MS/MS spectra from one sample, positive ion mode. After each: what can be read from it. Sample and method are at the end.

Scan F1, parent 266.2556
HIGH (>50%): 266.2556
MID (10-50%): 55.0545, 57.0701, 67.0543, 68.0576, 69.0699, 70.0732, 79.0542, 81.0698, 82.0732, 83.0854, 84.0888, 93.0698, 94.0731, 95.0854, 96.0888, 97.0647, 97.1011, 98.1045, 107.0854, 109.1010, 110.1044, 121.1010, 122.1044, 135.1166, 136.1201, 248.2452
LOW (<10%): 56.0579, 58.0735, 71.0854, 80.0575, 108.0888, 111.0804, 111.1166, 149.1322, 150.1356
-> Probably FA 18:1, C18H34O2, as [M+H-H2O]+. What was isolated is the M+1 isotope of that ion. Retention 0.1 min.

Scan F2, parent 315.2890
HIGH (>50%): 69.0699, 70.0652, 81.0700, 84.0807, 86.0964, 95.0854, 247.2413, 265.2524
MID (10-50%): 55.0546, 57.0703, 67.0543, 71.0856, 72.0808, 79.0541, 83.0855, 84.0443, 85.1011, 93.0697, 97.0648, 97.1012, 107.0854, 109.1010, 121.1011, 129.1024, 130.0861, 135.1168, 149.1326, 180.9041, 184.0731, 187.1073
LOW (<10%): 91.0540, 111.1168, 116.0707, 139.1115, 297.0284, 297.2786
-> Small ions: 111.1168 C8H15+, 109.1010 C8H13+, 107.0854 C8H11+, 97.1012 C7H13+, 97.0648 C6H9O+, 95.0854 C7H11+, 93.0697 C7H9+, 91.0540 C7H7+, 86.0964 C5H12N+, 85.1011 C6H13+, 84.0807 C5H10N+, 84.0443 C4H6NO+, 83.0855 C6H11+, 81.0700 C6H9+, 79.0541 C6H7+, 72.0808 C4H10N+, 71.0856 C5H11+, 70.0652 C4H8N+, 69.0699 C5H9+, 67.0543 C5H7+, 57.0703 C4H9+, 55.0546 C4H7+. Possible markers: 84.0807 (lysine or pipecolate immonium), 84.0443 (glutamate or glutamine fragment), 70.0652 (proline immonium). Formula: undetermined. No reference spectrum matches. Retention 0.5 min.

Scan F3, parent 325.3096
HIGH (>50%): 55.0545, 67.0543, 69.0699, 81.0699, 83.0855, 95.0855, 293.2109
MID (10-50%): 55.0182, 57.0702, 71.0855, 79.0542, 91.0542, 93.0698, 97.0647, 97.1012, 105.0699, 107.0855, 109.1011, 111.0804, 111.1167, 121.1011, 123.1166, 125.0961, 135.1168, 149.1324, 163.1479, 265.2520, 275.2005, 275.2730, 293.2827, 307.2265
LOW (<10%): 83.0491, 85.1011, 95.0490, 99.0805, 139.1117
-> Composition C21H41O2+; not identified further. Retention 0.1 min.
Peaks:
293.2827: C20H37O+ (CH4O lost)
275.2730: C20H35+ (CH6O2 lost)
265.2520: C18H33O+ (C3H8O lost)
163.1479: C12H19+
149.1324: C11H17+
139.1117: C9H15O+
135.1168: C10H15+
125.0961: C8H13O+
123.1166: C9H15+
121.1011: C9H13+
111.1167: C8H15+
111.0804: C7H11O+
109.1011: C8H13+
107.0855: C8H11+
105.0699: C8H9+
99.0805: C6H11O+
97.1012: C7H13+
97.0647: C6H9O+
95.0855: C7H11+
95.0490: C6H7O+
93.0698: C7H9+
91.0542: C7H7+
85.1011: C6H13+
83.0855: C6H11+
83.0491: C5H7O+
81.0699: C6H9+
79.0542: C6H7+
71.0855: C5H11+
69.0699: C5H9+
67.0543: C5H7+
57.0702: C4H9+
55.0545: C4H7+
55.0182: C3H3O+

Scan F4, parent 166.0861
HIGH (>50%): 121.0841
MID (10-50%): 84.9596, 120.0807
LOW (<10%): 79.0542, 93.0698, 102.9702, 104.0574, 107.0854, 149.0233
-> Best ion formula, uncertain: C9H12NO2+. Some main peaks are unassigned, so the spectrum may be mixed. Retention 0.7 min.

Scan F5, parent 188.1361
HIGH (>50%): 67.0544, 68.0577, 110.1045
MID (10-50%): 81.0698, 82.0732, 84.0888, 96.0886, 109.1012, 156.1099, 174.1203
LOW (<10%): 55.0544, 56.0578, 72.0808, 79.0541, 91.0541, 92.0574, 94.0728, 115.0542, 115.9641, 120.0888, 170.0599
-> Composition C10H19O3+; not identified further. What was isolated is the M+1 isotope of that ion. Retention 0.2 min.

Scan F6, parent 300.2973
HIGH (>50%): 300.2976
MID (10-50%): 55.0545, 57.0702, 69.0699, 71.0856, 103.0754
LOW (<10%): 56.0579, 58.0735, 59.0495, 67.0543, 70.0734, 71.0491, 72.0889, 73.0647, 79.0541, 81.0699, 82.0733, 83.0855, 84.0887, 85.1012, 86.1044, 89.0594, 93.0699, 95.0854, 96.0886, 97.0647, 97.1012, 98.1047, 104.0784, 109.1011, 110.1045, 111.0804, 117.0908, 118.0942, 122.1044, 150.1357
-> Small ions: 97.1012 C7H13+, 97.0647 C6H9O+, 95.0854 C7H11+, 93.0699 C7H9+, 89.0594 C4H9O2+, 85.1012 C6H13+, 83.0855 C6H11+, 81.0699 C6H9+, 79.0541 C6H7+, 73.0647 C4H9O+, 71.0856 C5H11+, 71.0491 C4H7O+, 69.0699 C5H9+, 67.0543 C5H7+, 59.0495 C3H7O+, 57.0702 C4H9+, 55.0545 C4H7+. Formula: undetermined. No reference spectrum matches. Retention 0.1 min.

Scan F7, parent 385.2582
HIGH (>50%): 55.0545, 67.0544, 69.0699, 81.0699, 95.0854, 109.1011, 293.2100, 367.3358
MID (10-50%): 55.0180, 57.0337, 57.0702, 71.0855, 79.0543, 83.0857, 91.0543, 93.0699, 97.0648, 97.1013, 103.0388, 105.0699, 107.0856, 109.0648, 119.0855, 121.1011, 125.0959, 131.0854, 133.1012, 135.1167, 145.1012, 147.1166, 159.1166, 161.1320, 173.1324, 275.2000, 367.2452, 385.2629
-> Best ion formula, uncertain: C21H37O6+. Retention 0.2 min.
Peaks:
293.2100: C18H29O3+ (C3H8O3 lost)
275.2000: C18H27O2+
173.1324: C13H17+
161.1320: C12H17+
159.1166: C12H15+
147.1166: C11H15+
145.1012: C11H13+
135.1167: C10H15+
133.1012: C10H13+
131.0854: C10H11+
125.0959: C8H13O+
121.1011: C9H13+
119.0855: C9H11+
109.1011: C8H13+
109.0648: C7H9O+
107.0856: C8H11+
105.0699: C8H9+
103.0388: C4H7O3+
97.1013: C7H13+
97.0648: C6H9O+
95.0854: C7H11+
93.0699: C7H9+
91.0543: C7H7+
83.0857: C6H11+
81.0699: C6H9+
79.0543: C6H7+
71.0855: C5H11+
69.0699: C5H9+
67.0544: C5H7+
57.0702: C4H9+
57.0337: C3H5O+
55.0545: C4H7+
55.0180: C3H3O+

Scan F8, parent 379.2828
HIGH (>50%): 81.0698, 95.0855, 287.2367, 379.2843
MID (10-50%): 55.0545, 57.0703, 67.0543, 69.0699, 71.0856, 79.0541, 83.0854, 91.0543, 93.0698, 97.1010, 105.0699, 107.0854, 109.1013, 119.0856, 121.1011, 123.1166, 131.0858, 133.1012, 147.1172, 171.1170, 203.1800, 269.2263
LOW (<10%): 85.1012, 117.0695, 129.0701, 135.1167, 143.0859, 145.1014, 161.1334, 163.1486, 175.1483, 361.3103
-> Best ion formula, uncertain: C23H39O4+. This scan alone may not settle the call. Retention 0.1 min.
Peaks:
379.2843: C23H39O4+ precursor
287.2367: C20H31O+ (C3H8O3 lost)
269.2263: C20H29+
203.1800: C15H23+
175.1483: C13H19+
171.1170: C13H15+
163.1486: C12H19+
147.1172: C11H15+
145.1014: C11H13+
143.0859: C11H11+
135.1167: C10H15+
133.1012: C10H13+
131.0858: C10H11+
129.0701: C10H9+
123.1166: C9H15+
121.1011: C9H13+
119.0856: C9H11+
117.0695: C9H9+
109.1013: C8H13+
107.0854: C8H11+
105.0699: C8H9+
97.1010: C7H13+
95.0855: C7H11+
93.0698: C7H9+
91.0543: C7H7+
85.1012: C6H13+
83.0854: C6H11+
81.0698: C6H9+
79.0541: C6H7+
71.0856: C5H11+
69.0699: C5H9+
67.0543: C5H7+
57.0703: C4H9+
55.0545: C4H7+

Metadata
Species: Mus musculus
Instrument: Q Exactive
Preparation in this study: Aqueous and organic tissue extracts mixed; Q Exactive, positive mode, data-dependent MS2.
This injection: material: oesophagus tissue; method: Q Exactive, positive mode, ddMS2; extract: aqueous and organic extracts mixed
Study: Mice GIMap Oesophagus Positive
